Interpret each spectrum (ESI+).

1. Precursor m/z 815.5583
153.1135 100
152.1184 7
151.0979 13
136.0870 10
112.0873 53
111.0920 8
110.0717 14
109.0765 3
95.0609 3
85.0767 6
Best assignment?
Small ions: 153.1135 C7H13N4+, 152.1184 C8H14N3+, 151.0979 C7H11N4+, 136.0870 C7H10N3+, 112.0873 C5H10N3+, 111.0920 C6H11N2+, 110.0717 C5H8N3+, 85.0767 C4H9N2+. tR 780 s.

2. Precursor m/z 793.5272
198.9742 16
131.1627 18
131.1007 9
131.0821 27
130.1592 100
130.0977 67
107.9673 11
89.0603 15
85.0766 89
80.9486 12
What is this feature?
Small ions: 131.0821 C5H11N2O2+, 130.1592 C8H20N+, 130.0977 C5H12N3O+, 89.0603 C4H9O2+, 85.0766 C4H9N2+. Often a marker: 89.0603 (polyethylene glycol unit); isomers are possible. tR 785 s.

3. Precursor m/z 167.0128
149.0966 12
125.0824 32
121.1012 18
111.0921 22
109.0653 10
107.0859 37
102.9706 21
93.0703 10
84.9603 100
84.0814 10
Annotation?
Not annotated. tR 900 s.

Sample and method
Species: Pseudo-nitzschia australis
Acquired on: Q Exactive
Material: cell extract
Method: Q Exactive, positive mode, top5 DDA
Extract: 20% methanol
Data set: Pseudonitzschia Cell Extracts 191228
